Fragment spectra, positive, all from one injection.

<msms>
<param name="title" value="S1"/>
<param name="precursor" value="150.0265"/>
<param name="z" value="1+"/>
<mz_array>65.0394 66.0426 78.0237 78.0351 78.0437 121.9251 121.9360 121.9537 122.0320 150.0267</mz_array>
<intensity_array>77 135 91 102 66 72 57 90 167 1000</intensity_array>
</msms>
Neutral losses: CO to 122.0320. RT 2.7 min.

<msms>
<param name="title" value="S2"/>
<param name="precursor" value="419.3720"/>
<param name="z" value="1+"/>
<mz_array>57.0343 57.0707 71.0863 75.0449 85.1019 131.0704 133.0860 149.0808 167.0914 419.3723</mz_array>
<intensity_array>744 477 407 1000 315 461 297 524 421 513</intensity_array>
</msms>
No annotation. RT 2.5 min.

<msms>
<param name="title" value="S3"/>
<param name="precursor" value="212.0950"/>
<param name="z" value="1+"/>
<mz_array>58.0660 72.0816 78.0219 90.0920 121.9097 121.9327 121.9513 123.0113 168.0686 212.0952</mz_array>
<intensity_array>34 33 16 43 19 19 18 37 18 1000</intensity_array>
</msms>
Ion formula C7H18NO4S+; adduct and structure open. A better scan would help confirm this. (p = 0.96). RT 0.2 min.
Chance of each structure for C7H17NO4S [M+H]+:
C[N+](C)(CCO)CCCS(=O)(=O)[O-] (0.34)
other (0.66)

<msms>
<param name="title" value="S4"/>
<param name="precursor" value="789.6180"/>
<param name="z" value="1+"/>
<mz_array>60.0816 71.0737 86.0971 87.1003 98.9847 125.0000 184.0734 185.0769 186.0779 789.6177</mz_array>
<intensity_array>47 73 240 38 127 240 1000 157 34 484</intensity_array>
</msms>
Lipid PC 36:1 (C44H86NO8P, [M+H]+); chains and positions are not fixed. The selected precursor is its M+1 isotope peak. (p = 0.90). RT 2.6 min.

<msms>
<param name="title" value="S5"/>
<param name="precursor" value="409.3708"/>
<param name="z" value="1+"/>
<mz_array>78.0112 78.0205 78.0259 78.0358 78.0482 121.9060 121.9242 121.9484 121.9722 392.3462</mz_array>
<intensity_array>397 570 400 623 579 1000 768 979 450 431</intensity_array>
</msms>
Neutral losses: NH3 to 392.3462. RT 2.6 min.

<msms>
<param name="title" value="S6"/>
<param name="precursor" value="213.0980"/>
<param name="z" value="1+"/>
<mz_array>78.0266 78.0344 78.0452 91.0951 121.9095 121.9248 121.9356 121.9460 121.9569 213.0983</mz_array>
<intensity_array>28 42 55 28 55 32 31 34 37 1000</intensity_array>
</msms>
Ion formula probably C7H18NO4S+. The selected precursor is its M+1 isotope peak. RT 1.8 min.

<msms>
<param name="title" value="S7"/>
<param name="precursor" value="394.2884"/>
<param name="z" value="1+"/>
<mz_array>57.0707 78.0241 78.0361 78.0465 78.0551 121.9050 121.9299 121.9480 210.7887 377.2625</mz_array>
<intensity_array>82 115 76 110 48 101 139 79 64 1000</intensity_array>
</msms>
Ion formula probably C21H37N4O3+. The selected precursor is its M+1 isotope peak. RT 2.6 min.

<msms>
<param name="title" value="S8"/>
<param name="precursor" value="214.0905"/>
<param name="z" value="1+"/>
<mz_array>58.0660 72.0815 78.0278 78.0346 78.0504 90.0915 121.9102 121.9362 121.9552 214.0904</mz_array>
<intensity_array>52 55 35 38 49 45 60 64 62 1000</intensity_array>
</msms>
No confident match or formula. RT 2.2 min.

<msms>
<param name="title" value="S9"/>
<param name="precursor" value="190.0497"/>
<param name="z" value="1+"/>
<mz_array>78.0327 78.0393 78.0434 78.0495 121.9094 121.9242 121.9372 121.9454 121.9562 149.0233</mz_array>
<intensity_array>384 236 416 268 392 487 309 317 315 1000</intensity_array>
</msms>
Ion formula probably C10H8NO3+. This spectrum alone may not be enough to confirm it. Much of the strong signal is not assigned to this ion. RT 2.8 min.

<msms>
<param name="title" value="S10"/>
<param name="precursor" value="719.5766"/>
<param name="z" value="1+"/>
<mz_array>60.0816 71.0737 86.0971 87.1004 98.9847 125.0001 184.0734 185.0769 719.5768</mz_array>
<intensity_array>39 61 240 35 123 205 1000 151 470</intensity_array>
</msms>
Lipid PC O-32:1 (C40H80NO7P, [M+H]+); chains and positions are not fixed. The selected precursor is its M+1 isotope peak. (p = 0.91). RT 2.4 min.

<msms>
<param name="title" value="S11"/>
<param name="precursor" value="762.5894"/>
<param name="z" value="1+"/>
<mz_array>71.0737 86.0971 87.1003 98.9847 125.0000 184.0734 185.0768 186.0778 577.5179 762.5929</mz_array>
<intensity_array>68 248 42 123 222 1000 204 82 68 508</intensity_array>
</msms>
C42H83NO8P+; most likely C42H82NO8P as [M+H]+. No structure assigned. Class: Glycerophospholipids. The selected precursor is its M+2 isotope peak. (p = 0.90). RT 2.3 min.

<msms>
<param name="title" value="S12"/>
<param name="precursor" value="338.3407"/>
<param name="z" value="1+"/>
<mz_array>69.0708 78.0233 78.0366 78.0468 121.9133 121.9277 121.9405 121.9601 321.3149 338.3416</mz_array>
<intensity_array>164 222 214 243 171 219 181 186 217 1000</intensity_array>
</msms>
A weak lead: FA 22:1 amide, C22H43NO, [M+H]+. RT 2.1 min.

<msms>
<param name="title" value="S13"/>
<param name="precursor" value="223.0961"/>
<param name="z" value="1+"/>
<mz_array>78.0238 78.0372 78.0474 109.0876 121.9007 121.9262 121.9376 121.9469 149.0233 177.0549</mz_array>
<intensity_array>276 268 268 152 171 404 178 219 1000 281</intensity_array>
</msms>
Neutral losses: C2H6O to 177.0549. Tentatively Diethyl phthalate, CCOC(=O)c1ccccc1C(=O)OCC (C12H14O4, [M+H]+). Much of the strong signal is not assigned to this ion. RT 2.7 min.

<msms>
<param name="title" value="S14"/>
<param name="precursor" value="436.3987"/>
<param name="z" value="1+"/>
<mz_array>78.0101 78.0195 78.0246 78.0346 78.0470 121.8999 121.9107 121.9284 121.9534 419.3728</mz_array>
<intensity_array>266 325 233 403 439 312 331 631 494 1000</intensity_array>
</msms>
Ion formula C24H54NO5+; adduct and structure open. This ion alone may not settle the call. RT 2.5 min.

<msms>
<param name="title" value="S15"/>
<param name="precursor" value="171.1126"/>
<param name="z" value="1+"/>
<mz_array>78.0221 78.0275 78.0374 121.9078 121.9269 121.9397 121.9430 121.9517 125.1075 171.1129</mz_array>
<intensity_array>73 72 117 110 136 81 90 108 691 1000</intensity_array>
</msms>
Neutral losses: CH2O2 to 125.1075. C8H15N2O2+; most likely C8H14N2O2 as [M+H]+. No structure assigned. RT 1.5 min.

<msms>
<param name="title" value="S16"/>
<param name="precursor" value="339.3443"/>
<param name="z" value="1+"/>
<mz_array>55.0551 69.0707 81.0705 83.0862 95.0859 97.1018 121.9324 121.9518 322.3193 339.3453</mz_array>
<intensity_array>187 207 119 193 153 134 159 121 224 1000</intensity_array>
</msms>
Neutral losses: NH3 to 322.3193. Ion formula C22H44NO+; adduct and structure open. The selected precursor is its M+1 isotope peak. (p = 0.98). RT 2.4 min.

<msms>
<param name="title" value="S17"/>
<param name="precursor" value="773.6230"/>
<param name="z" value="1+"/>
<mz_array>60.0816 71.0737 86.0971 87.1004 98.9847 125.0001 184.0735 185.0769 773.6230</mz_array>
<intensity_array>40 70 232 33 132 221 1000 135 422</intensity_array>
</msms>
Lipid PC O-36:2 (C44H86NO7P, [M+H]+); chains and positions are not fixed. The selected precursor is its M+1 isotope peak. (p = 0.91). RT 2.3 min.

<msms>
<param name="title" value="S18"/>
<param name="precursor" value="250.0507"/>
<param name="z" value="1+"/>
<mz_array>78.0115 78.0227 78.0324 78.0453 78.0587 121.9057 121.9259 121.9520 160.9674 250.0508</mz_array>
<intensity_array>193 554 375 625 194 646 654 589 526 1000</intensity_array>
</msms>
Ion formula probably C7H17KNO4S+. This ion alone may not settle the call. Much of the strong signal is not assigned to this ion. RT 0.5 min.

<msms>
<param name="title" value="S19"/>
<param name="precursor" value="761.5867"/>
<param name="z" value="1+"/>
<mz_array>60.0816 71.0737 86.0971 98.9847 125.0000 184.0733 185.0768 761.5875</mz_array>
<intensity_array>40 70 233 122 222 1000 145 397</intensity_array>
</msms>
Ion formula C42H83NO8P+; adduct and structure open. The selected precursor is its M+1 isotope peak. (p = 0.97). RT 2.5 min.

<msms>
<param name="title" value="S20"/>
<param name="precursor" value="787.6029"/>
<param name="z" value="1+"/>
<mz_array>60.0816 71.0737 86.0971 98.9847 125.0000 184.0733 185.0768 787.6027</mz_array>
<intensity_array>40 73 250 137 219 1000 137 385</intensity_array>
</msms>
Ion formula C44H85NO8P+; adduct and structure open. The selected precursor is its M+1 isotope peak. (p = 0.98). RT 2.2 min.

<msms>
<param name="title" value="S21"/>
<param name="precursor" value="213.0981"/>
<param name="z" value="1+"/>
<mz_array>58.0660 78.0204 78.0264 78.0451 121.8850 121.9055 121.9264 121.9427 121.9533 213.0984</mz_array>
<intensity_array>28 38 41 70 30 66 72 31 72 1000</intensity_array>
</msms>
Ion formula probably C7H18NO4S+. The selected precursor is its M+1 isotope peak. RT 0.5 min.

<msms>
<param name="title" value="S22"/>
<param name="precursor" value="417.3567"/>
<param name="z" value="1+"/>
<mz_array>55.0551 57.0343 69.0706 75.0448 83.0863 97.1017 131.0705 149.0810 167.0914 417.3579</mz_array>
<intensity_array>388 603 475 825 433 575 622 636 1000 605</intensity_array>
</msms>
Fragments: 167.0914 C6H15O5+, 149.0810 C6H13O4+, 131.0705 C6H11O3+, 75.0448 C3H7O2+. C24H49O5+; most likely C24H48O5 as [M+H]+. No structure assigned. (p = 0.86). RT 2.4 min.
Chance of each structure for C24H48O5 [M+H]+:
CCCCCCCCC=CCCCCCCCCOCC(O)COCC(O)CO (0.44)
CCCCCCCCC=CCCCCCCCCOC(CO)COCC(O)CO (0.12)
other (0.44)

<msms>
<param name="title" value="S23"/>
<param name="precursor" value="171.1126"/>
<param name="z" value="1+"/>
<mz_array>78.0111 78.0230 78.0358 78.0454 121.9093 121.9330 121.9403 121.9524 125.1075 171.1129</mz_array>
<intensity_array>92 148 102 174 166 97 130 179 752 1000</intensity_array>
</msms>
Neutral losses: CH2O2 to 125.1075. C8H15N2O2+; most likely C8H14N2O2 as [M+H]+. No structure assigned. Class: Carboxylic acids and derivatives. (p = 0.78). RT 2.8 min.

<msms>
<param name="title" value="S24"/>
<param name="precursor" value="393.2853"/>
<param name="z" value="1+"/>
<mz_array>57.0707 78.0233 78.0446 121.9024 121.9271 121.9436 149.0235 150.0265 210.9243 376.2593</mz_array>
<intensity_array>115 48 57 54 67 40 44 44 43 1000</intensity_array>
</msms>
Ion formula C21H37N4O3+; adduct and structure open. This ion alone may not settle the call. RT 2.4 min.

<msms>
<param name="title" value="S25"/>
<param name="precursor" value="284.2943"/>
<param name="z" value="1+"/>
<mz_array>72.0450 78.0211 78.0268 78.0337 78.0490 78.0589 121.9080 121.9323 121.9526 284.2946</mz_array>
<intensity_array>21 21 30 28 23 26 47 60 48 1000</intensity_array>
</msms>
Ion formula probably C18H38NO+. A better scan would help confirm this. RT 2.5 min.

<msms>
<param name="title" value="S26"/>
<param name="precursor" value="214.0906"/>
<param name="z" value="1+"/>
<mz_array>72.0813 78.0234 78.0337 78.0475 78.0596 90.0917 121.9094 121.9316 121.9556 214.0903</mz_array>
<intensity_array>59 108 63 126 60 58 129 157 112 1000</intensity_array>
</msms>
No confident match or formula. RT 0.9 min.

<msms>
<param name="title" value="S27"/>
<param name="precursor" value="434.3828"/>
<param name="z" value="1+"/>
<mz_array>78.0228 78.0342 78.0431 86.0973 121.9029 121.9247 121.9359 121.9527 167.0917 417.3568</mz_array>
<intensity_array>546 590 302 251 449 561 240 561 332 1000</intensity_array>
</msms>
Ion formula probably C24H52NO5+. This ion alone may not settle the call. Much of the strong signal is not assigned to this ion. RT 2.7 min.

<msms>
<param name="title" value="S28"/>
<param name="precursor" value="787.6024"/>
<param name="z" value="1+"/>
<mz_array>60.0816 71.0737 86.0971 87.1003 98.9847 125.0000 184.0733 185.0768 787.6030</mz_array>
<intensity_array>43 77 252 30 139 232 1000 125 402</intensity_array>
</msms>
Ion formula probably C44H85NO8P+. The selected precursor is its M+1 isotope peak. (p = 0.86). RT 2.5 min.

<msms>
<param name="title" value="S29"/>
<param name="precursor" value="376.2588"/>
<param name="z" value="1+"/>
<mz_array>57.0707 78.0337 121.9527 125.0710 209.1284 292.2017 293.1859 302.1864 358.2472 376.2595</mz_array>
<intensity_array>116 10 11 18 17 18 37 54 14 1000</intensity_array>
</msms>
Ion formula probably C21H34N3O3+. This ion alone may not settle the call. RT 2.5 min.

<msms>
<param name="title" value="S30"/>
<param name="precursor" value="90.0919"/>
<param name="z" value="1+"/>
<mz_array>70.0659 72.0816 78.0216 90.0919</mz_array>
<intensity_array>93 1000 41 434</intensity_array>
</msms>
Neutral losses: H2O to 72.0816. C4H12NO+; most likely C4H11NO as [M+H]+. No structure assigned. (p = 0.81). RT 0.2 min.
Chance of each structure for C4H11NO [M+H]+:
Dimethylethanolamine, CN(C)CCO (0.48)
2-(ethylamino)ethanol, CCNCCO (0.04)
other (0.48)

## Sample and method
Sample origin: Mus musculus
Mass spectrometer: Thermo Q Exactive HF hybrid Orbitrap
Treatment: vehicle (control)
Material: cultured cells
This injection: chromatography: HILIC; SeQuant ZIC- pHILIC (150 x 2.1mm, 5um); vehicle: Vehicle
Title: Targeting Pancreatic Cancer Metabolic Dependencies through Glutamine Antagonism.
Accession: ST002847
